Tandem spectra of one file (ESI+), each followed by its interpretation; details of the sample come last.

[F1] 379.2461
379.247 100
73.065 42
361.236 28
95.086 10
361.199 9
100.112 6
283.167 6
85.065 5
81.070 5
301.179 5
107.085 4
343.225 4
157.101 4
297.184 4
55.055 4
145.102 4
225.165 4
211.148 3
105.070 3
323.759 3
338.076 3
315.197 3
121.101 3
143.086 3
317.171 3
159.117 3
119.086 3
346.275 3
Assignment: Losses from the precursor: H2O to 361.236, 2 H2O to 343.225. Fragments with one fitting formula: 159.117 C12H15+, 157.101 C12H13+, 145.102 C11H13+, 143.086 C11H11+, 121.101 C9H13+, 119.086 C9H11+, 107.085 C8H11+, 105.070 C8H9+, 100.112 C6H14N+, 95.086 C7H11+, 85.065 C5H9O+, 81.070 C6H9+, 73.065 C4H9O+, 55.055 C4H7+. tR 255 s.

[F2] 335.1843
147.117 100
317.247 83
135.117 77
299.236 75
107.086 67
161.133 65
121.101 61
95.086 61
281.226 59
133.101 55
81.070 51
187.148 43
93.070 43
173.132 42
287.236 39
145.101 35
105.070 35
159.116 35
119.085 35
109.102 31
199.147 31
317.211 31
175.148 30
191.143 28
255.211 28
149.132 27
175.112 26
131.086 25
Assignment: Losses from the precursor: C6H10O5 to 173.132. Fragments with one fitting formula: 173.132 C13H17+, 161.133 C12H17+, 159.116 C12H15+, 149.132 C11H17+, 147.117 C11H15+, 145.101 C11H13+, 135.117 C10H15+, 133.101 C10H13+, 131.086 C10H11+, 121.101 C9H13+, 119.085 C9H11+, 109.102 C8H13+, 107.086 C8H11+, 105.070 C8H9+, 95.086 C7H11+, 93.070 C7H9+, 81.070 C6H9+. tR 251 s.

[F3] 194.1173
194.117 100 = C11H16NO2+ (precursor)
135.044 50 = C8H7O2+ loss of C3H9N
58.066 17 = C3H8N+ loss of C8H8O2
151.076 7 = C9H11O2+ loss of C2H5N
189.044 5
151.030 3
107.049 3 = C7H7O+ loss of C4H9NO
Assignment: [M]+ of C11H16NO2; best candidate, uncertain: (4-carboxyphenyl)methyl-trimethylazanium, C[N+](C)(C)Cc1ccc(C(=O)O)cc1. tR 254 s.
Structure candidates for C11H16NO2 [M]+, most likely first: (4-carboxyphenyl)methyl-trimethylazanium, C[N+](C)(C)Cc1ccc(C(=O)O)cc1 56%; (3-carboxyphenyl)methyl-trimethylazanium, C[N+](C)(C)Cc1cccc(C(=O)O)c1 6%; none of these 38%

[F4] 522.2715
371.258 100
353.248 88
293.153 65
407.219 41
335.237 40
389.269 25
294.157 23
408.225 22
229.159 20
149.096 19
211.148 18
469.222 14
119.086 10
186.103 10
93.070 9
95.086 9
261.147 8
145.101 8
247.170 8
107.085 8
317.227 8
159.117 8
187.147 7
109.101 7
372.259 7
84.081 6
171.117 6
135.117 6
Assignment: Best ion formula, uncertain: C24H44NO9S+. This scan alone may not settle the call. tR 255 s.

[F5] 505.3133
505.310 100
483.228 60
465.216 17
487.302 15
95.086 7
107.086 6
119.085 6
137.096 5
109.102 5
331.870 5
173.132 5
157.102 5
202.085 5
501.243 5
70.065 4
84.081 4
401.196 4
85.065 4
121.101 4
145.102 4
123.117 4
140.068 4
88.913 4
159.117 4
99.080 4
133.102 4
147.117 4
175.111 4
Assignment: Best ion formula, uncertain: C27H46NaO7+. This scan alone may not settle the call. tR 250 s.

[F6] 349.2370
331.190 100
313.215 96 = C21H29O2+ loss of 2 H2O
331.227 82 = C21H31O3+ loss of H2O
289.215 81 = C19H29O2+ loss of C2H4O2
271.206 54 = C19H27O+ loss of C2H6O3
285.185 47 = C19H25O2+ loss of C2H8O2
295.205 41 = C21H27O+ loss of 3 H2O
85.065 39 = C5H9O+
253.196 39 = C19H25+ loss of C2H8O4
147.117 37 = C11H15+
159.117 33 = C12H15+ loss of C9H18O4
303.194 32 = C19H27O3+ loss of C2H6O
121.101 32 = C9H13+
95.086 31 = C7H11+
211.148 30
133.101 28 = C10H13+
119.085 28 = C9H11+
171.117 26 = C13H15+ loss of C8H18O4
173.132 26 = C13H17+ loss of C8H16O4
131.085 25 = C10H11+
225.164 25
107.085 24 = C8H11+
93.070 24 = C7H9+
287.200 23 = C19H27O2+ loss of C2H6O2
81.070 23 = C6H9+
267.174 22 = C19H23O+ loss of C2H10O3
243.174 22 = C17H23O+ loss of C4H10O3
157.101 22 = C12H13+ loss of C9H20O4
Assignment: Likely formula C21H32O4 ([M+H]+, ion C21H33O4+). Class: Steroids and steroid derivatives. tR 247 s.
Structure candidates for C21H32O4 [M+H]+, most likely first: CC(=O)C1(O)CCC2C3CCC4CC(O)CCC4(C)C3C(=O)CC21C 35%; CC(=O)C1CCC2C3CCC4CC(O)C(O)CC4(C)C3C(=O)CC12C 9%; Alfadolone, CC12CC(=O)C3C(CCC4CC(O)CCC43C)C1CCC2C(=O)CO 8%; CC(=O)C1CCC2C3CCC4CC(=O)C(O)(O)CC4(C)C3CCC12C 4%; CC(=O)C1CCC2C3CCC4CC5(O)CCC4(C)C3(O5)C(O)CC12C 3%; none of these 41%

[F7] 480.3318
417.264 100 = C25H37O5+ loss of C2H9NO
399.253 89 = C25H35O4+ loss of C2H11NO2
381.242 57 = C25H33O3+ loss of C2H13NO3
363.232 21 = C25H31O2+ loss of C2H15NO4
273.148 18
107.085 15 = C8H11+
90.055 14
353.249 14 = C24H33O2+ loss of C3H13NO4
109.101 14 = C8H13+
400.257 13
121.101 11 = C9H13+
159.117 11 = C12H15+
331.190 10
382.246 10
418.266 10
133.101 9 = C10H13+
119.086 8 = C9H11+
275.164 8 = C17H23O3+
81.070 7 = C6H9+
147.117 7 = C11H15+
427.284 7 = C27H39O4+ loss of 2 H2O + NH3
95.085 7 = C7H11+
371.259 7 = C24H35O3+ loss of C3H11NO3
185.133 7 = C14H17+
227.143 4 = C16H19O+
241.121 4 = C16H17O2+
Assignment: Likely formula C27H42O6 ([M+NH4]+, ion C27H46NO6+). tR 253 s.

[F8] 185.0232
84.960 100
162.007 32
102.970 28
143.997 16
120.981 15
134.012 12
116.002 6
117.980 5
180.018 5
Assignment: Likely calcium adduct ion: CaC5H9N2O3+. tR 250 s.

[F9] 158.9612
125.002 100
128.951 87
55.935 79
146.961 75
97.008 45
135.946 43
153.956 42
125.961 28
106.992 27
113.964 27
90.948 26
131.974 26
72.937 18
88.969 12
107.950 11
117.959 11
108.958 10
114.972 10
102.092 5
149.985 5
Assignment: Reads as inorganic or metal-containing ion. tR 252 s.

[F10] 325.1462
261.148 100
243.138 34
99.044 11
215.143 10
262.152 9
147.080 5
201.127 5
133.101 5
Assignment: Fragments with one fitting formula: 99.044 C5H7O2+. Formula candidates: C17H25O4S+ 0.30. tR 247 s.

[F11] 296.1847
261.148 100 = C16H21O3+ loss of H2O + NH3
243.138 28 = C16H19O2+ loss of 2 H2O + NH3
135.080 14 = C9H11O+ loss of C7H15NO3
99.044 10 = C5H7O2+ loss of C11H19NO2
215.143 8 = C15H19O+ loss of CH7NO3
262.152 8
147.080 4 = C10H11O+ loss of C6H15NO3
Assignment: Best ion formula, uncertain: C16H26NO4+. tR 256 s.

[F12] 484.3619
413.306 100 = C27H41O3+ loss of H9NO3
395.297 52
431.319 38
81.070 26 = C6H9+
109.101 25 = C8H13+
359.161 24
107.085 22 = C8H11+
461.220 21
133.101 19 = C10H13+
95.086 17 = C7H11+
161.133 12 = C12H17+
175.149 12 = C13H19+
147.117 12 = C11H15+
165.127 11 = C11H17O+
123.117 11 = C9H15+
119.085 10 = C9H11+
430.304 10
145.102 9 = C11H13+
377.288 9
185.132 8 = C14H17+
157.101 8 = C12H13+
429.303 7
187.149 7 = C14H19+
93.070 7 = C7H9+
121.101 7 = C9H13+
131.086 7 = C10H11+
69.070 7 = C5H9+
173.132 7 = C13H17+
Assignment: [M+NH4]+ of C27H46O6; probably CC(CCCC(CO)C(=O)O)C1CCC2C3C(O)CC4CC(O)CCC4(C)C3CC(O)C12C or a near isomer. Class: Steroids and steroid derivatives. tR 254 s.
Structure candidates for C27H46O6 [M+NH4]+, most likely first: CC(CCC(O)C(C)C(=O)O)C1CCC2C3C(O)CC4CC(O)CCC4(C)C3CC(O)C12C 9%; CC(CCCC(CO)C(=O)O)C1CCC2C3C(O)CC4CC(O)CCC4(C)C3CC(O)C12C 8%; CC(CCCC(C)C1CCC2C3C(O)CC4CC(O)CC(O)C4(C)C3CC(O)C12C)C(=O)O 3%; none of these 80%

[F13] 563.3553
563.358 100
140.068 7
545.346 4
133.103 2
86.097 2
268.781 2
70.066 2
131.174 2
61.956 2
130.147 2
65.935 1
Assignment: Losses from the precursor: H2O to 545.346. Fragments with one fitting formula: 86.097 C5H12N+, 70.066 C4H8N+. Possible markers: 86.097 (leucine or isoleucine immonium), 70.066 (proline immonium). tR 247 s.

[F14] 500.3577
429.300 100 = C27H41O4+ loss of H9NO3
411.289 73 = C27H39O3+ loss of H11NO4
253.195 14 = C19H25+
430.305 13
447.311 12 = C27H43O5+ loss of 2 H2O + NH3
412.292 10
113.096 10 = C7H13O+
159.116 8 = C12H15+
365.284 8 = C26H37O+ loss of CH13NO6
107.085 7 = C8H11+
81.070 4 = C6H9+
Assignment: [M+NH4]+ of C27H46O7; a weak lead is CC(CCC(=O)C(O)C(O)CO)C1CCC2C3C(O)CC4CC(O)CCC4(C)C3CC(O)C12C or something close to it. Class: Steroids and steroid derivatives. tR 247 s.

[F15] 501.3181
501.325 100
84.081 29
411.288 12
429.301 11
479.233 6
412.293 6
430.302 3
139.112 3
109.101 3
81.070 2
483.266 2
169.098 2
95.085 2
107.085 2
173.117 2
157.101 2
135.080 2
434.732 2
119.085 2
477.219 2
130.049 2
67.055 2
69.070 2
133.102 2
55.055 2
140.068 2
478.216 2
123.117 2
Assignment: Fragments with one fitting formula: 157.101 C12H13+, 139.112 C9H15O+, 130.049 C5H8NO3+, 123.117 C9H15+, 119.085 C9H11+, 109.101 C8H13+, 107.085 C8H11+, 95.085 C7H11+, 84.081 C5H10N+, 81.070 C6H9+, 69.070 C5H9+, 67.055 C5H7+, 55.055 C4H7+. Possible markers: 84.081 (lysine or pipecolate immonium). tR 249 s.

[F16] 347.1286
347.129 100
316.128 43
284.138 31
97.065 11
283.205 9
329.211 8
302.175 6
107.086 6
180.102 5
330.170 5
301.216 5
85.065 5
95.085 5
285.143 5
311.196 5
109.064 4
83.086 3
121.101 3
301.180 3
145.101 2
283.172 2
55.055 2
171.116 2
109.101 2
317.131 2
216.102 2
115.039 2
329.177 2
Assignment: Fragments with one fitting formula: 171.116 C13H15+, 145.101 C11H13+, 121.101 C9H13+, 109.101 C8H13+, 107.086 C8H11+, 97.065 C6H9O+, 95.085 C7H11+, 85.065 C5H9O+, 83.086 C6H11+, 55.055 C4H7+. tR 248 s.

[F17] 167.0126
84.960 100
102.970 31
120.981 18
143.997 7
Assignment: Reads as inorganic or metal-containing ion. tR 252 s.

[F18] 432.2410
414.231 100 = C21H36NO5S+ loss of H2O
432.239 100 = C21H38NO6S+ (precursor)
240.105 85 = C12H18NO2S+ loss of C9H20O4
69.070 80 = C5H9+
109.101 56 = C8H13+
304.120 54 = C13H22NO5S+ loss of C8H16O
293.211 46 = C18H29O3+ loss of C3H9NO3S
95.085 43 = C7H11+
413.307 43
81.070 43 = C6H9+
258.115 36 = C12H20NO3S+ loss of C9H18O3
395.295 35
159.117 33 = C12H15+
157.101 33 = C12H13+
107.085 32 = C8H11+
119.085 31 = C9H11+
147.117 30 = C11H15+
121.101 28 = C9H13+
140.056 27 = C3H10NO5+
414.307 27
171.117 26 = C13H15+
55.055 25 = C4H7+
99.080 24 = C6H11O+
368.227 23 = C20H34NO3S+ loss of CH2O2 + H2O
105.070 23 = C8H9+
133.101 23 = C10H13+
173.132 21 = C13H17+
286.111 21 = C13H20NO4S+ loss of C8H18O2
Assignment: Best ion formula, uncertain: C21H38NO6S+. tR 248 s.

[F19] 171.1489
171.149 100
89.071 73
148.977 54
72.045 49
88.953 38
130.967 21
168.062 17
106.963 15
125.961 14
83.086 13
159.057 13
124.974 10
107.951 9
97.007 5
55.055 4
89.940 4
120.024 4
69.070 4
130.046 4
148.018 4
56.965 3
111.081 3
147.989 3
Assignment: The ion is C9H19N2O+. tR 255 s.

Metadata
Sample origin: Rattus norvegicus
MS platform: maXis
Study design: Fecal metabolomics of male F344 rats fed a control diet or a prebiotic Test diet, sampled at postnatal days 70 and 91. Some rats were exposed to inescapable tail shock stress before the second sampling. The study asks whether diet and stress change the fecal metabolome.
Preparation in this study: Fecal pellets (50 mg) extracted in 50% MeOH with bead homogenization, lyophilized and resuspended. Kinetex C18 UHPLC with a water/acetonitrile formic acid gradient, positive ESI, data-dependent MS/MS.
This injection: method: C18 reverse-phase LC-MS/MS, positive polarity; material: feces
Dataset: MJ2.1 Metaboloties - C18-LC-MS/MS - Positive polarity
